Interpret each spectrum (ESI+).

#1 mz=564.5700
270.2918 20
282.3456 52
298.3106 999 C19H40NO+
298.9209 53
308.3778 41
326.3698 134
354.4159 27
546.6727 36
-> Tentative composition C37H74NO2+. A better scan would help confirm this. tR 68.8 min.

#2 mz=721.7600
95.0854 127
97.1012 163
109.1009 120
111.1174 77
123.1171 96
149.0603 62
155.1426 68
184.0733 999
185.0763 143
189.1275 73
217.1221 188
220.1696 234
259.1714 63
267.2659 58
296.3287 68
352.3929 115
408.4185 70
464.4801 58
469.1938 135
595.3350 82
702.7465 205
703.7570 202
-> Fragments with one fitting formula: 123.1171 C9H15+, 111.1174 C8H15+, 109.1009 C8H13+, 97.1012 C7H13+, 95.0854 C7H11+. tR 68.8 min.

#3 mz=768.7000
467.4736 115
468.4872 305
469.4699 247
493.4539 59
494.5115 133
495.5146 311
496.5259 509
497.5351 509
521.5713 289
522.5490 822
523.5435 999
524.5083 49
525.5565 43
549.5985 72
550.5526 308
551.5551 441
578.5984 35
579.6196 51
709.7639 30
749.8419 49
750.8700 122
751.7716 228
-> Tentative composition C47H92NO6+. What was isolated is the M+2 isotope of that ion. tR 68.8 min.

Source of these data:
Organism or sample type: Homo sapiens
Instrument: LTQ Orbitrap Velos
Study design: Lipidomics of primary human airway epithelial cells infected with icMERS-CoV or mock-infected, sampled over a 0-48 h time course. The study asks how the host lipid profile changes during coronavirus infection.
Time: 36 h
Method: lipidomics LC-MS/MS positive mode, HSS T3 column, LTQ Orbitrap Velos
Material: primary human airway epithelial cells
Treatment: mock infection
Dataset: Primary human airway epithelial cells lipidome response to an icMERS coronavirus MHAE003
